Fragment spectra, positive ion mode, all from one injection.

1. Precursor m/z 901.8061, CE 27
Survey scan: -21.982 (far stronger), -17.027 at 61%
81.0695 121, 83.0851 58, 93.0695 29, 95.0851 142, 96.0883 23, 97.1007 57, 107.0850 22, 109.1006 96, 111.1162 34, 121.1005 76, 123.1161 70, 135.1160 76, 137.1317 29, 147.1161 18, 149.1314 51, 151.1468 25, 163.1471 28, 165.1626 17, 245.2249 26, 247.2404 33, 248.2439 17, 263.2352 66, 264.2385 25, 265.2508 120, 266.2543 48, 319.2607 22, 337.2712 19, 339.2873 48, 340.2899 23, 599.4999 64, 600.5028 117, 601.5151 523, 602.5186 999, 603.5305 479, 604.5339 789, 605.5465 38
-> Fragments with one fitting formula: 109.1006 C8H13+, 97.1007 C7H13+, 95.0851 C7H11+, 83.0851 C6H11+, 81.0695 C6H9+. Retention time: 15.5 min.

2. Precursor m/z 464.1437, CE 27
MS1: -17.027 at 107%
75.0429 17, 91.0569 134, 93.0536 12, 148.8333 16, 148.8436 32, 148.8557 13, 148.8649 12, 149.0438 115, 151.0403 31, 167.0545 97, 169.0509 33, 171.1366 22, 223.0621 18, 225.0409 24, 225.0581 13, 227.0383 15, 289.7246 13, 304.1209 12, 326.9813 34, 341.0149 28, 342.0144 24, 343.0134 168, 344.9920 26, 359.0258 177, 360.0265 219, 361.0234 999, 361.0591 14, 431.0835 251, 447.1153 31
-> Tentative formulas, best first: C25H26N3O2S2+, score 0.09. Retention time: 15.5 min.

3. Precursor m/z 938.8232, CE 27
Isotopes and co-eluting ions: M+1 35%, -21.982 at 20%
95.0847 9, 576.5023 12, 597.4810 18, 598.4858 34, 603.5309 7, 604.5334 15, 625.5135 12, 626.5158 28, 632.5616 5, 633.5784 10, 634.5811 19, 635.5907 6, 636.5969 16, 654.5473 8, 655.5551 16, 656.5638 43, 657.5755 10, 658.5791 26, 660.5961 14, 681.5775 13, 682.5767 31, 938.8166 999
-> Ion formula probably C58H109NNaO6+. Another ion of the same compound would help confirm this. Estimated probability 0.73. Retention time: 15.9 min.
Annotated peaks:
  938.8166 = precursor
  682.5767 = C42H77NNaO4+
  681.5775 = C43H78NaO4+
  660.5961 = C44H79NNaO+
  658.5791 = C42H76NO4+
  656.5638 = C42H74NO4+
  655.5551 = C41H76NaO4+
  636.5969 = C42H79NNaO+
  634.5811 = C42H77NNaO+
  625.5135 = C39H70NaO4+
  604.5334 = C40H71NNaO+
  597.4810 = C37H66NaO4+
  95.0847 = C7H11+

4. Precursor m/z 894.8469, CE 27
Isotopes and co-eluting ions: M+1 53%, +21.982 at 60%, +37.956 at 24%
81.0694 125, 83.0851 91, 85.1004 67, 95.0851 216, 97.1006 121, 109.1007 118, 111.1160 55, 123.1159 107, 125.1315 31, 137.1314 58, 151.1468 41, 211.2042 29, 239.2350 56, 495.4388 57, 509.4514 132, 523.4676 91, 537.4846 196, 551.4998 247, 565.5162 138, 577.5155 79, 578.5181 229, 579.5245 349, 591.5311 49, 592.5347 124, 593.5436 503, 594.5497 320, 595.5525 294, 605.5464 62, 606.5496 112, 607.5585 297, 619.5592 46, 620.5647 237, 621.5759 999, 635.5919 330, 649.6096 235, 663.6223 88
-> Ion formula probably C56H110NO6+. The selected precursor is its M+2 isotope peak. Estimated probability 0.87. Retention time: 15.9 min.

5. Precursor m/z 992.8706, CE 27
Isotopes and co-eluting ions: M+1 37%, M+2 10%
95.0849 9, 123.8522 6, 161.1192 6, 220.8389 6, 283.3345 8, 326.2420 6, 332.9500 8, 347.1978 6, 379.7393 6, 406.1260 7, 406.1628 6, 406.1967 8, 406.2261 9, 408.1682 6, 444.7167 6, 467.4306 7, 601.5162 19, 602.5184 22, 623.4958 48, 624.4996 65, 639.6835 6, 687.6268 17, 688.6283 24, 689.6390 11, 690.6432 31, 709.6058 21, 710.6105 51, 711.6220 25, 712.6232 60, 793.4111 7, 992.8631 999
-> Ion formula probably C63H116NaO6+. Retention time: 16.1 min.

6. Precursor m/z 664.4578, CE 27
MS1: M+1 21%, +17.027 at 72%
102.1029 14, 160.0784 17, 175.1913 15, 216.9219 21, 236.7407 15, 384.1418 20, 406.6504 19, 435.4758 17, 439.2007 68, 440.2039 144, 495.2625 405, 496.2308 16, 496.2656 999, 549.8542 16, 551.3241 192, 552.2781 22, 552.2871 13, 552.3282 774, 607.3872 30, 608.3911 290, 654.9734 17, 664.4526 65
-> Ion formula C42H64O4P+; adduct and structure open. The selected precursor is its M+1 isotope peak. Estimated probability 0.97. Retention time: 16.2 min.

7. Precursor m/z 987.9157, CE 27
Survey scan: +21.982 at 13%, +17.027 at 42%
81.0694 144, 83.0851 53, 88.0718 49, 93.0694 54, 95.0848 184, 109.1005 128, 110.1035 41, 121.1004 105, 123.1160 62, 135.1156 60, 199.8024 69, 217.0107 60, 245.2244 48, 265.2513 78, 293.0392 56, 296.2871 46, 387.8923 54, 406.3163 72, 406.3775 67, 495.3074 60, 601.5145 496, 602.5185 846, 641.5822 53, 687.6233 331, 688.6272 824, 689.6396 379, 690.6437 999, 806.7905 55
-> Ion formula probably C63H120NO6+. Retention time: 16.5 min.

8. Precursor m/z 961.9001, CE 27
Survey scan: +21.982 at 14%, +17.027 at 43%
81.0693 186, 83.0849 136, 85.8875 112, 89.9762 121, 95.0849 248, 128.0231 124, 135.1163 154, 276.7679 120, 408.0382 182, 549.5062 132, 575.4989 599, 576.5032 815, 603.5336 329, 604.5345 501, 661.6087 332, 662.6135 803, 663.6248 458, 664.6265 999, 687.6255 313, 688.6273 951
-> Ion formula C61H118NO6+; adduct and structure open. The selected precursor is its M+1 isotope peak. Estimated probability 0.97. Retention time: 16.6 min.

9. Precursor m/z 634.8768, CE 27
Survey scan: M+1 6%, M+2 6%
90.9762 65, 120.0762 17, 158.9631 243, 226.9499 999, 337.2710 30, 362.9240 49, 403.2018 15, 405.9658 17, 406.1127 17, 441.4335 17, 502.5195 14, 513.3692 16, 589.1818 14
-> Likely inorganic or metal-containing ion. Estimated probability 0.80. Retention time: 16.6 min.

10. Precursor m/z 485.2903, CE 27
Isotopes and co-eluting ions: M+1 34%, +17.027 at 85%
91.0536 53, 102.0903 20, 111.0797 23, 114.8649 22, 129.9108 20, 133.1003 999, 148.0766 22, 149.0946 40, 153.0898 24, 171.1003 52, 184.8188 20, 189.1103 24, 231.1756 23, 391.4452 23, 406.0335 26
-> [M+H]+ of C29H40O6, probably CCCc1ccc(C2OC(C(O)CO)C3OC(c4ccc(CCC)cc4)OC(CCC)C3O2)cc1. Estimated probability 0.72. Retention time: 16.8 min.
Annotated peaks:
  171.1003 = C9H15O3+
  149.0946 = C10H13O+
  133.1003 = C10H13+
  91.0536 = C7H7+ benzyl/tropylium
Structure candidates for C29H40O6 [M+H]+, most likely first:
  CCCc1ccc(C2OC(C(O)CO)C3OC(c4ccc(CCC)cc4)OC(CCC)C3O2)cc1, p=0.72
  none of these, p=0.28

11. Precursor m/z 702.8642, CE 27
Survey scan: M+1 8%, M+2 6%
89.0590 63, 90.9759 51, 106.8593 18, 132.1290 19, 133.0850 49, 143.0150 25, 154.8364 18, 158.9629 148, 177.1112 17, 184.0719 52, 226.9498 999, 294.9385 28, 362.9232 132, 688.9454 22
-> Likely salt cluster ion: C7H14O21P2Na9+. A better scan would help confirm this. Estimated probability 0.80. Retention time: 16.9 min.

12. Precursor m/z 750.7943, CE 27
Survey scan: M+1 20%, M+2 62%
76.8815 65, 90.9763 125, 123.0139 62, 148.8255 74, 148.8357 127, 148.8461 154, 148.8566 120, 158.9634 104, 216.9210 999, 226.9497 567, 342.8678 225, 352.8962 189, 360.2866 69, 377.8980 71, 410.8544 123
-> Likely salt cluster ion: C9H9O18Cl2Na12+. Estimated probability 0.89. Retention time: 17.0 min.

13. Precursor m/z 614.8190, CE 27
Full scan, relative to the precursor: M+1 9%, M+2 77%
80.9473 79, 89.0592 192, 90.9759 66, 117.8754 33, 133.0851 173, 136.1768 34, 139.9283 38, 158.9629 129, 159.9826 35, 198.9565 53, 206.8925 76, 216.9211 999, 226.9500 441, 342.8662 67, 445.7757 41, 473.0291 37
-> Likely inorganic or metal-containing ion. Estimated probability 0.80. Retention time: 17.1 min.

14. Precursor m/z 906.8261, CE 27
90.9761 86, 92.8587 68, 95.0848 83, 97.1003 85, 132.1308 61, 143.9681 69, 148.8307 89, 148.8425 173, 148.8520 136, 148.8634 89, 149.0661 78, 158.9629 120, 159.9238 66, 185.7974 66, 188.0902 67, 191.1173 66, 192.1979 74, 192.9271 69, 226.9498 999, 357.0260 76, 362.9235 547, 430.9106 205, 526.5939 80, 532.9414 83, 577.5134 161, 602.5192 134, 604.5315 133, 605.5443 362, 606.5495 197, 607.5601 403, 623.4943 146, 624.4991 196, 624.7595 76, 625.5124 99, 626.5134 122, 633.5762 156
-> Likely salt cluster ion: C13H9O22F6Na12+. Estimated probability 0.50. The spectrum may be mixed. Retention time: 17.2 min.

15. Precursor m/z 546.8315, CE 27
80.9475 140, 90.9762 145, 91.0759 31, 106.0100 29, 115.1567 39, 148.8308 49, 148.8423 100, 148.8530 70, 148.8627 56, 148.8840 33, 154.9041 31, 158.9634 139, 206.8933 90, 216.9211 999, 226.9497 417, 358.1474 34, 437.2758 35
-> Likely inorganic or metal-containing ion. Estimated probability 0.80. Retention time: 17.2 min.

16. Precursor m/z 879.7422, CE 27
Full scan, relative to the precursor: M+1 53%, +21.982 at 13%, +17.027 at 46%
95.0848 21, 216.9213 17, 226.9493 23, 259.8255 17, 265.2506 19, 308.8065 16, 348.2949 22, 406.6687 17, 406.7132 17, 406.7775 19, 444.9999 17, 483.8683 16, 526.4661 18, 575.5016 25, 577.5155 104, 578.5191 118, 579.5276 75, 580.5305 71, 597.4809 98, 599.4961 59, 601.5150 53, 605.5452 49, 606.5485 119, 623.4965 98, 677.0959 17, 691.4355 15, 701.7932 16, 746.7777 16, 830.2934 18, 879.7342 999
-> C55H100NaO6+; most likely C55H100O6 as [M+Na]+. No structure assigned. A better scan would help confirm this. Estimated probability 0.86. Retention time: 17.3 min.
Annotated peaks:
  879.7342 = precursor
  623.4965 = C39H68NaO4+
  95.0848 = C7H11+

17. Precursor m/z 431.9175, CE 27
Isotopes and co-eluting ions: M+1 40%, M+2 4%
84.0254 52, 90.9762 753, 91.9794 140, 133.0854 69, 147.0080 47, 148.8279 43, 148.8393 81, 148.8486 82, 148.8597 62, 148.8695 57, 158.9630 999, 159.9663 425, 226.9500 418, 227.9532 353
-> Likely inorganic or metal-containing ion. Estimated probability 0.80. Retention time: 18.0 min.

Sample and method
Sample origin: Helicoverpa armigera
Acquired on: Thermo Fusion Tribrid Orbitrap
Sample: time: late response (48 h); material: whole larvae; method: positive mode; medium: artificial diet; treatment: artificial diet with rCanPI-7 protease inhibitor; chromatography: Reversed phase; ACQUITY UPLC HSS T3 (100 x 2.1mm,1.8um)
Title: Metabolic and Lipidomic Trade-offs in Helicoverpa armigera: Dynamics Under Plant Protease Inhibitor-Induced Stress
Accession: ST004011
